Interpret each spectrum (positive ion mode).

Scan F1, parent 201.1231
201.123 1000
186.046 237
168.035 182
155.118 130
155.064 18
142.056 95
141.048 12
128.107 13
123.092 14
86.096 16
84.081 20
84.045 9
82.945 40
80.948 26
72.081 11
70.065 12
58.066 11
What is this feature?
The ion is C9H17N2O3+. This scan alone may not settle the call. Retention 0.4 min.

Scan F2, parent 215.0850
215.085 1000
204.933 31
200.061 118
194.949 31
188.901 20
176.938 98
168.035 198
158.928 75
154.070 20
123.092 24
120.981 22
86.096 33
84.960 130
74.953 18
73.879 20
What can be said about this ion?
Small ions: 123.092 C7H11N2+, 86.096 C5H12N+. Commonly read as 86.096 (leucine or isoleucine immonium), though other structures fit. Retention 0.8 min.

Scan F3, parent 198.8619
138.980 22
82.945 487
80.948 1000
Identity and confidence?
Likely inorganic or metal-containing ion. This scan alone may not settle the call. Retention 0.3 min.

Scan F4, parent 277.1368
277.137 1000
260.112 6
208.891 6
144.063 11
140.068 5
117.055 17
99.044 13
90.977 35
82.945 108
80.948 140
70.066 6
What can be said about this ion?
Tentative composition C7H17N8O4+. This ion alone may not settle the call. Retention 0.3 min.

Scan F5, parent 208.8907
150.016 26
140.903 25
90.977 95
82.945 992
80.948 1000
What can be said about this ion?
Likely inorganic or metal-containing ion. Retention 0.3 min.

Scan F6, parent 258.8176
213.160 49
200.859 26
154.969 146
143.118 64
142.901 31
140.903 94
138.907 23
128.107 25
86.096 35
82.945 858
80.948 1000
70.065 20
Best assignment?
Likely inorganic or metal-containing ion. Retention 0.4 min.

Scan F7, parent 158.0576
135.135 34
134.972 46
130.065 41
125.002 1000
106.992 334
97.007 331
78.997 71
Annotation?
The ion is C8H9NNaO+. This ion alone may not settle the call. Some main peaks are unassigned, so the spectrum may be mixed. Retention 1.6 min.

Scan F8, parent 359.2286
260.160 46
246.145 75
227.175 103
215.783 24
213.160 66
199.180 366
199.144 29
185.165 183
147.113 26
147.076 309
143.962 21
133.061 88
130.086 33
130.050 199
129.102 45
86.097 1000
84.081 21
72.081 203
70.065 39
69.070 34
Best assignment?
Likely formula C16H30N4O5 ([M+H]+, ion C16H31N4O5+). Likely class: Polypeptides. Retention 0.5 min.
Assigned peaks: 260.160 C11H22N3O4+; 246.145 C10H20N3O4+; 227.175 C12H23N2O2+; 213.160 C11H21N2O2+; 199.180 C11H23N2O+; 185.165 C10H21N2O+; 147.076 C5H11N2O3+; 133.061 C4H9N2O3+; 130.050 C5H8NO3+; 129.102 C6H13N2O+; 86.097 C5H12N+; 72.081 C4H10N+

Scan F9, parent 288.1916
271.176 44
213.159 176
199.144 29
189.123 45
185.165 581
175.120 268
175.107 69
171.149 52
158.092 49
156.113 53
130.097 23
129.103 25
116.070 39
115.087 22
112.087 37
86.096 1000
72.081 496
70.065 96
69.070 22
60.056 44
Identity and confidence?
Tentatively Ile-Val-Gly, CCC(C)C(N)C(=O)NC(C(=O)NCC(=O)O)C(C)C or a related isomer (C13H25N3O4, [M+H]+). Retention 0.5 min.
Ranked candidates for C13H25N3O4 [M+H]+: 0.43 Ile-Val-Gly, CCC(C)C(N)C(=O)NC(C(=O)NCC(=O)O)C(C)C; 0.04 Val-Ile-Gly, CCC(C)C(NC(=O)C(N)C(C)C)C(=O)NCC(=O)O; 0.53 other
Assigned peaks: 213.159 C11H21N2O2+; 189.123 C8H17N2O3+; 185.165 C10H21N2O+; 175.107 C7H15N2O3+; 171.149 C9H19N2O+; 158.092 C6H12N3O2+; 156.113 C7H14N3O+; 86.096 C5H12N+; 72.081 C4H10N+; 70.065 C4H8N+

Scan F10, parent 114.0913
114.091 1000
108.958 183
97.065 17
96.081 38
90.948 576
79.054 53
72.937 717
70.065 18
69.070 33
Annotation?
Tentative composition C6H12NO+. Some main peaks are unassigned, so the spectrum may be mixed. Retention 0.9 min.

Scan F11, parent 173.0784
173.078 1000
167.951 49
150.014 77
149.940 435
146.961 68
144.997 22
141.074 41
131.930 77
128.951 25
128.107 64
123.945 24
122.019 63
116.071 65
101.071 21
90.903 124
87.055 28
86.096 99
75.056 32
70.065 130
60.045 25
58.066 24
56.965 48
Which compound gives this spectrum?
Small ions: 116.071 C5H10NO2+, 70.065 C4H8N+. Commonly read as 70.065 (proline immonium), though other structures fit. Retention 0.4 min.

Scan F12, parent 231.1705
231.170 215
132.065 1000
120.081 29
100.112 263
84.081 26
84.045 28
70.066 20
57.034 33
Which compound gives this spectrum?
Tentative composition C11H23N2O3+. Retention 0.5 min.
Assigned peaks: 231.170 precursor; 132.065 C5H10NO3+; 100.112 C6H14N+

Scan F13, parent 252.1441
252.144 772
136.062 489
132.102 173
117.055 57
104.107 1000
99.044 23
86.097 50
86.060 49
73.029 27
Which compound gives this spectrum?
Likely formula C10H22NO6 ([M]+, ion C10H22NO6+). Retention 0.4 min.
Ranked candidates for C10H22NO6 [M]+: 0.20 C[N+](C)(C)CCOC(=O)C(O)C(O)C(O)CO (in silico); 0.80 other
Assigned peaks: 252.144 precursor; 132.102 C6H14NO2+; 117.055 C5H9O3+; 104.107 C5H14NO+; 86.097 C5H12N+; 86.060 C4H8NO+

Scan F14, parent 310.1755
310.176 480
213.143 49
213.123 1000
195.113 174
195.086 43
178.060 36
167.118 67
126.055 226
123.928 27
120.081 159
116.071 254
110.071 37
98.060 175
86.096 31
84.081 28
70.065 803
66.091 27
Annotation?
Likely Pro-Pro-Pro, O=C(O)C1CCCN1C(=O)C1CCCN1C(=O)C1CCCN1 or a close isomer (C15H23N3O4, [M+H]+). Retention 0.5 min.
Ranked candidates for C15H23N3O4 [M+H]+: 0.78 Pro-Pro-Pro, O=C(O)C1CCCN1C(=O)C1CCCN1C(=O)C1CCCN1; 0.22 other
Assigned peaks: 310.176 precursor; 213.123 C10H17N2O3+; 195.113 C10H15N2O2+; 167.118 C9H15N2O+; 126.055 C6H8NO2+; 120.081 C8H10N+; 116.071 C5H10NO2+; 98.060 C5H8NO+; 70.065 C4H8N+

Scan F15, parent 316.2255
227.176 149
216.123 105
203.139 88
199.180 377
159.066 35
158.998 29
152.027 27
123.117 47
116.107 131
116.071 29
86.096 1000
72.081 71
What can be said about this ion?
Small ions: 116.107 C6H14NO+, 86.096 C5H12N+, 72.081 C4H10N+. Commonly read as 86.096 (leucine or isoleucine immonium), though other structures fit. Retention 1.6 min.

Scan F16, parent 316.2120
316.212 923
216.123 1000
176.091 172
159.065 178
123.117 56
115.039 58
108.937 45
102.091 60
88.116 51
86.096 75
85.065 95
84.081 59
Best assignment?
Tentatively COC(=O)CCC(=O)OCCN1C(C)(C)CC(O)CC1(C)C (C16H29NO5, [M+H]+). Retention 1.1 min.
Ranked candidates for C16H29NO5 [M+H]+: 0.65 COC(=O)CCC(=O)OCCN1C(C)(C)CC(O)CC1(C)C; 0.06 C=C(CC(=O)OC)OOCCN1C(C)(C)CC(O)CC1(C)C; 0.03 COC(=O)CCC(=O)OCCN1C(C)(C)CCC(O)C1(C)C; 0.26 other
Assigned peaks: 316.212 precursor; 216.123 C10H18NO4+; 176.091 C7H14NO4+; 159.065 C7H11O4+; 123.117 C9H15+; 115.039 C5H7O3+; 102.091 C5H12NO+; 86.096 C5H12N+; 85.065 C5H9O+; 84.081 C5H10N+

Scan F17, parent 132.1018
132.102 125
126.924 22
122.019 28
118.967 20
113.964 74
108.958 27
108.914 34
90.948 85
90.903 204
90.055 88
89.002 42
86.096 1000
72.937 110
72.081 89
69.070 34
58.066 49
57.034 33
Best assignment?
Tentatively Leucine, CC(C)CC(N)C(=O)O or a related isomer (C6H13NO2, [M+H]+). Retention 0.4 min.
Ranked candidates for C6H13NO2 [M+H]+: 0.54 Leucine, CC(C)CC(N)C(=O)O; 0.10 Isoleucine, CCC(C)C(N)C(=O)O; 0.36 other
Assigned peaks: 132.102 precursor; 90.055 C3H8NO2+; 86.096 C5H12N+; 72.081 C4H10N+; 58.066 C3H8N+

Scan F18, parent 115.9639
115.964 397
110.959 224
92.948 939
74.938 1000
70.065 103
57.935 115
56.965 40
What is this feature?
Likely inorganic or metal-containing ion. Retention 0.2 min.

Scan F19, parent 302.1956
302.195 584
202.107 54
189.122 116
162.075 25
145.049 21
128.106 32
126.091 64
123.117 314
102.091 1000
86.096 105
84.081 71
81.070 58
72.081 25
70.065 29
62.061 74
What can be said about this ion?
Tentatively CC1(C)CC(OC(=O)CCC(=O)O)CC(C)(C)N1CCO (C15H27NO5, [M+H]+). Retention 0.5 min.
Ranked candidates for C15H27NO5 [M+H]+: 0.53 CC1(C)CC(OC(=O)CCC(=O)O)CC(C)(C)N1CCO; 0.07 CC1(C)CC(O)CC(C)(C)N1CCOC(=O)CCC(=O)O; 0.03 CCON1C(C)(C)CC(OC(=O)CCC(=O)O)CC1(C)C; 0.37 other
Assigned peaks: 302.195 precursor; 202.107 C9H16NO4+; 126.091 C7H12NO+; 123.117 C9H15+; 102.091 C5H12NO+; 86.096 C5H12N+; 84.081 C5H10N+; 81.070 C6H9+; 62.061 C2H8NO+

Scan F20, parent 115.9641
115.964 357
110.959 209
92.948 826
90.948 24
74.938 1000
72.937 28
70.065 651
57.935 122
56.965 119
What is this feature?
Probably not a sample metabolite as such: nickel adduct ion, NiC2H4NO+. Retention 0.6 min.

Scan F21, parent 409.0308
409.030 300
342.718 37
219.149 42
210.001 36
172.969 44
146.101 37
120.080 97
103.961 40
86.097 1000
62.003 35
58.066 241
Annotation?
Small ions: 120.080 C8H10N+, 86.097 C5H12N+. Commonly read as 86.097 (leucine or isoleucine immonium), though other structures fit. Formula candidates: C20H13N2O4S2+ (score 0.43, explains 60%); C18H19BrClN2O2+ (score 0.33, explains 54%). Retention 1.2 min.

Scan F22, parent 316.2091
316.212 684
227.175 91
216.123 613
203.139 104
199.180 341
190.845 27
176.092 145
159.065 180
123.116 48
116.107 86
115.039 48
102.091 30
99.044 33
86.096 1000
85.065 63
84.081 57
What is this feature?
Small ions: 116.107 C6H14NO+, 86.096 C5H12N+, 85.065 C5H9O+, 84.081 C5H10N+. Commonly read as 86.096 (leucine or isoleucine immonium), though other structures fit. Retention 1.5 min.

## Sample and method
Source given for the study: environmental samples
Acquired on: Q Exactive
Method: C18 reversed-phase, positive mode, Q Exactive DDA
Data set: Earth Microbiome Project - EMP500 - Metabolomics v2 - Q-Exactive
